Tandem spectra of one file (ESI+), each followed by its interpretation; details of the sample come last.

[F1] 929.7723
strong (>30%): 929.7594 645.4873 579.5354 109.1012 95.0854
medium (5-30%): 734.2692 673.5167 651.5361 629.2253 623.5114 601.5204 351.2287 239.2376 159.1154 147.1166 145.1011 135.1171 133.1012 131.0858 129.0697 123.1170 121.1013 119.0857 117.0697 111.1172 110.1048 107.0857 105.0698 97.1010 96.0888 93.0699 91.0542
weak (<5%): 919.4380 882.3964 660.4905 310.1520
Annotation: Small ions: 147.1166 C11H15+, 145.1011 C11H13+, 135.1171 C10H15+, 133.1012 C10H13+, 131.0858 C10H11+, 129.0697 C10H9+, 123.1170 C9H15+, 121.1013 C9H13+, 119.0857 C9H11+, 117.0697 C9H9+, 111.1172 C8H15+, 109.1012 C8H13+, 107.0857 C8H11+, 105.0698 C8H9+, 97.1010 C7H13+, 95.0854 C7H11+, 93.0699 C7H9+, 91.0542 C7H7+. RT 4262 s.

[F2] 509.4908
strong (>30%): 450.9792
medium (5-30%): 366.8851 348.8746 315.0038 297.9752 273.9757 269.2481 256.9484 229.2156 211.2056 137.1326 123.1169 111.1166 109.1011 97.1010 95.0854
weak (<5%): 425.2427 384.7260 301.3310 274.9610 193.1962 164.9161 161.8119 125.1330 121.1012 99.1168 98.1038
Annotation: Small ions: 137.1326 C10H17+, 123.1169 C9H15+, 111.1166 C8H15+, 109.1011 C8H13+, 97.1010 C7H13+, 95.0854 C7H11+. RT 4262 s.

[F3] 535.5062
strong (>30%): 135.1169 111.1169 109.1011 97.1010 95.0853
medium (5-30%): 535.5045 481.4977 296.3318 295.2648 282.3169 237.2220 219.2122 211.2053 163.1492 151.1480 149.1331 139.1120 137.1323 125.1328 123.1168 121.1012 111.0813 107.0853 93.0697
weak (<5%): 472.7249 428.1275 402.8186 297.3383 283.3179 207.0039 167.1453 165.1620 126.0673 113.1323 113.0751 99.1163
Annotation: Tentative composition C35H67O3+. Estimated probability 0.58. RT 4265 s.
Annotated peaks: m/z 93.0697 C7H9+; m/z 95.0853 C7H11+; m/z 97.1010 C7H13+; m/z 99.1163 C7H15+; m/z 107.0853 C8H11+; m/z 109.1011 C8H13+; m/z 111.0813 C7H11O+; m/z 111.1169 C8H15+; m/z 121.1012 C9H13+; m/z 123.1168 C9H15+; m/z 125.1328 C9H17+; m/z 135.1169 C10H15+; m/z 137.1323 C10H17+; m/z 139.1120 C9H15O+; m/z 149.1331 C11H17+; m/z 151.1480 C11H19+; m/z 163.1492 C12H19+; m/z 211.2053 C14H27O+; m/z 237.2220 C16H29O+; m/z 481.4977 C32H65O2+ (loss of C3H2O); m/z 535.5045 C35H67O3+ precursor

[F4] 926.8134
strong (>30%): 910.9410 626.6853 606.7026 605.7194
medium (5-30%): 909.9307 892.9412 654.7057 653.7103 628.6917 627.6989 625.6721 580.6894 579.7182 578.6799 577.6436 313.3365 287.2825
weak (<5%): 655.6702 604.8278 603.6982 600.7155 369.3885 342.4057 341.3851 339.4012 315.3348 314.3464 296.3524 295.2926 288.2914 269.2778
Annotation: Tentative composition C59H108NO6+. RT 4269 s.

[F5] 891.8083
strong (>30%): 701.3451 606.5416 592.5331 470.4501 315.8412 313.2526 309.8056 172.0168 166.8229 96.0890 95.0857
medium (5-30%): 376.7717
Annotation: Tentative composition C55H107N2O6+. This ion alone may not settle the call. RT 4269 s.

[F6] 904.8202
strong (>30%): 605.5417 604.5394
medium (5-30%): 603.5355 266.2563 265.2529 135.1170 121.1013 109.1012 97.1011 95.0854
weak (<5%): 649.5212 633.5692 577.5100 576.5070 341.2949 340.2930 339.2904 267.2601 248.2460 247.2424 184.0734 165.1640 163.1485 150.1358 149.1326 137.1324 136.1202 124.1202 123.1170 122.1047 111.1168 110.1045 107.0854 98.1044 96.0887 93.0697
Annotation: Small ions: 135.1170 C10H15+, 121.1013 C9H13+, 109.1012 C8H13+, 97.1011 C7H13+, 95.0854 C7H11+. RT 4272 s.

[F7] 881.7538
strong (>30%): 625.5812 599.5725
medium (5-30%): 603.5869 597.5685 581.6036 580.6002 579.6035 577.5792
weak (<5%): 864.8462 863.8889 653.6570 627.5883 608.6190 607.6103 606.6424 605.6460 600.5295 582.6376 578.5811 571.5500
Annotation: Ion C55H102NaO6+, likely [M+Na]+ of C55H102O6; structure open. This scan alone may not settle the call. Estimated probability 0.90. RT 4277 s.
Annotated peaks: m/z 581.6036 C42H77+; m/z 599.5725 C39H76NaO2+

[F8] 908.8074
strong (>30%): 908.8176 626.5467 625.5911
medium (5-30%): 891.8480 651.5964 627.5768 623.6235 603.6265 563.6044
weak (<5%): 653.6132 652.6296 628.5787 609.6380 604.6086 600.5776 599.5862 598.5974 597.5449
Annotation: Tentative composition C59H106NO5+. This ion alone may not settle the call. Estimated probability 0.52. RT 4281 s.
Annotated peaks: m/z 625.5911 C43H77O2+; m/z 908.8176 C59H106NO5+ precursor

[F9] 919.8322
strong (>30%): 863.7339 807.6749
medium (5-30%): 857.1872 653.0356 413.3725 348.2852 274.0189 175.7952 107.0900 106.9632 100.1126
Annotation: Tentative composition C57H109N2O6+. What was isolated is the M+2 isotope of that ion. RT 4281 s.

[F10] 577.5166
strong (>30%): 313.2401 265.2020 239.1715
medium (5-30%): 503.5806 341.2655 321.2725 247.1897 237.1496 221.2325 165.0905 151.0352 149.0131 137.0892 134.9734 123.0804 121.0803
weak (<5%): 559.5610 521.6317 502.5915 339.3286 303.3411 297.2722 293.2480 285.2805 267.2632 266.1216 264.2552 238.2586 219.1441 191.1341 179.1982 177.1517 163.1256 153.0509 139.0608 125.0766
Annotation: Tentative composition C37H69O4+. This scan alone may not settle the call. Much of the strong signal is not assigned to this ion. RT 4284 s.

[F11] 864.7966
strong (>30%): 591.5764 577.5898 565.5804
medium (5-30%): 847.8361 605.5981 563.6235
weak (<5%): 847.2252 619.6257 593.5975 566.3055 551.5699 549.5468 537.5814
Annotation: Composition C54H106NO6+; not identified further. This scan alone may not settle the call. RT 4285 s.

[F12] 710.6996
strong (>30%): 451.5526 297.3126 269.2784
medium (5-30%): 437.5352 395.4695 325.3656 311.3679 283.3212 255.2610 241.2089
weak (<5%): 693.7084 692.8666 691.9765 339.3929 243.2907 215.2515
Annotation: Tentative composition C45H92NO4+. This scan alone may not settle the call. RT 4291 s.

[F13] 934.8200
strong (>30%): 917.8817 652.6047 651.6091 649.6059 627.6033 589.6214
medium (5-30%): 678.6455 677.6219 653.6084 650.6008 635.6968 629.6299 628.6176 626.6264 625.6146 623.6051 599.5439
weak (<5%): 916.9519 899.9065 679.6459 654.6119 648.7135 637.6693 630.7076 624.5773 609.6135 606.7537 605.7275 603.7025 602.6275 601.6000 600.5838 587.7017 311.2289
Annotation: Tentative composition C61H108NO5+. This scan alone may not settle the call. Estimated probability 0.78. RT 4291 s.
Annotated peaks: m/z 625.6146 C40H81O4+; m/z 626.6264 C43H80NO+; m/z 628.6176 C43H80O2+•; m/z 650.6008 C45H78O2+•; m/z 651.6091 C45H79O2+; m/z 652.6047 C44H78NO2+; m/z 677.6219 C47H81O2+

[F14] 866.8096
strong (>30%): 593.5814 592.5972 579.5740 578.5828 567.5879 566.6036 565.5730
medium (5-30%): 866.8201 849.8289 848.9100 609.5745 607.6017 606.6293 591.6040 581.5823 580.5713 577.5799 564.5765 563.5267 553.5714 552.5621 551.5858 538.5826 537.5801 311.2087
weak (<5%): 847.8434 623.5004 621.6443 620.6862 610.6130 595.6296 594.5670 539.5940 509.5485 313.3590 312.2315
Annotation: Tentative composition C54H106NO6+. What was isolated is the M+2 isotope of that ion. RT 4292 s.

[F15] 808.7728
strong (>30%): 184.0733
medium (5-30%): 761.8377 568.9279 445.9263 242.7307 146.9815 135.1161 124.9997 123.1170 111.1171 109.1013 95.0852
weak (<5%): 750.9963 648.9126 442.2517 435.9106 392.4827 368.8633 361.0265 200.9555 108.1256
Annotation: Small ions: 123.1170 C9H15+, 111.1171 C8H15+, 109.1013 C8H13+, 95.0852 C7H11+. RT 4299 s.

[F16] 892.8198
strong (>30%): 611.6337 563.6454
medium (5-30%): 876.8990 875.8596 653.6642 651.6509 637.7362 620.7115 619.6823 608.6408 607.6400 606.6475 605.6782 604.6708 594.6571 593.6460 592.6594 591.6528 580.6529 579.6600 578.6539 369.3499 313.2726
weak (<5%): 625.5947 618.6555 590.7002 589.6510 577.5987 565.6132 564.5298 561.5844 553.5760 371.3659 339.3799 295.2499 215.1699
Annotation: Composition C56H108NO6+; not identified further. What was isolated is the M+2 isotope of that ion. RT 4302 s.

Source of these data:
Source: Homo sapiens
Instrument: LTQ Orbitrap Velos
Time: 12 hours
Treatment: MERS-CoV delta4b mutant infection
Material: Calu-3 2B4 cells
Method: lipidomics, positive mode
Project: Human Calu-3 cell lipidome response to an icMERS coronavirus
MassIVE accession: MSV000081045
